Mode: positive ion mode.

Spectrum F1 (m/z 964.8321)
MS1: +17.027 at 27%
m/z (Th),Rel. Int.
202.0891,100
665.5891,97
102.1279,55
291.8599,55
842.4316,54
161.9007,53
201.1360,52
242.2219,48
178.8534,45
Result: Best ion formula, uncertain: C62H110NO6+. Much of the strong signal is not assigned to this ion. RT = 11.1 min Energy setting: 23.

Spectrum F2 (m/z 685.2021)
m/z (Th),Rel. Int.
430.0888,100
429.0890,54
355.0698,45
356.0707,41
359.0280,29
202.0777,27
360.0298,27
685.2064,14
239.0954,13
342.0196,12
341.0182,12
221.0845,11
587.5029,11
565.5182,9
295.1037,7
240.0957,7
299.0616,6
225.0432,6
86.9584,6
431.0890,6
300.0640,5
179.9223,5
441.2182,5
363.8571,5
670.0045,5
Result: Likely siloxane background ion. The spectrum may be mixed. RT = 11.2 min Energy setting: 23.

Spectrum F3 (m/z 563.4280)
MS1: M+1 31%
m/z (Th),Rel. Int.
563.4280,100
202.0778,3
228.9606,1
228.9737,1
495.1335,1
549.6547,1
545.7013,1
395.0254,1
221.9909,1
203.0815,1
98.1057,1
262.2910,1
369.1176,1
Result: Ion formula C32H60NaO6+; adduct and structure open. Another ion of the same compound would help confirm this. RT = 11.2 min Energy setting: 23.

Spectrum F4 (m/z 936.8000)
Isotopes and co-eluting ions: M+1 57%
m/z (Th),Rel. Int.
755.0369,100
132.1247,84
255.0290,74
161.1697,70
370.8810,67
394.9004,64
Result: Best ion formula, uncertain: C60H106NO6+. Much of the strong signal is not assigned to this ion. RT = 11.2 min Energy setting: 23.

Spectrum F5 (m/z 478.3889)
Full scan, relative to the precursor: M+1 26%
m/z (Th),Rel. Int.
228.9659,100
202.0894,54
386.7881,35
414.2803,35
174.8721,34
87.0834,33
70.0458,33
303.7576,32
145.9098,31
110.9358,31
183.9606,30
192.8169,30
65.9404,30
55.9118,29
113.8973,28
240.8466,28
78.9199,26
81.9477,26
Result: Best ion formula, uncertain: C29H52NO4+. This scan alone may not settle the call. Much of the strong signal is not assigned to this ion. RT = 11.2 min Energy setting: 23.

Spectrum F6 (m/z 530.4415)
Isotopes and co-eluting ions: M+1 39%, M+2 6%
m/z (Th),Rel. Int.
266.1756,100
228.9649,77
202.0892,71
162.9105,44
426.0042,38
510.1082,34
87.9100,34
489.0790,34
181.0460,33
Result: Best ion formula, uncertain: C30H60NO6+. This scan alone may not settle the call. Much of the strong signal is not assigned to this ion. RT = 11.1 min Energy setting: 23.

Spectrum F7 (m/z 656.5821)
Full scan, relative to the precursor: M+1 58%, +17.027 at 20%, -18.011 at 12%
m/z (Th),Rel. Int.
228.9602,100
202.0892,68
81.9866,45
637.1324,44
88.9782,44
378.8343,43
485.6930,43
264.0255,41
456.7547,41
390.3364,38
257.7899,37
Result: Likely inorganic or metal-containing ion. RT = 11.1 min Energy setting: 23.

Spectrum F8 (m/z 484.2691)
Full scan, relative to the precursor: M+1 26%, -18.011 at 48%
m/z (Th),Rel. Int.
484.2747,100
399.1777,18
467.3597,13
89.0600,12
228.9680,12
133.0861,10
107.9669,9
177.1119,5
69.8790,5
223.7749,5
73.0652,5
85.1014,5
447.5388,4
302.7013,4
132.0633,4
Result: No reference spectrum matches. Formula: undetermined. RT = 11.1 min Energy setting: 23.

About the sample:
Source: Homo sapiens
Instrument: Thermo Orbitrap Exploris 240
Material: cultured fibroblast cells
Treatment: mock infection
Time: 24 hours post infection
Strain: HFF-hTERT fibroblasts
This injection: infection status: Uninfected; chromatography: Reversed phase; Phenomenex Kinetex C18 (100 x 2.1mm,2.6um)
Study: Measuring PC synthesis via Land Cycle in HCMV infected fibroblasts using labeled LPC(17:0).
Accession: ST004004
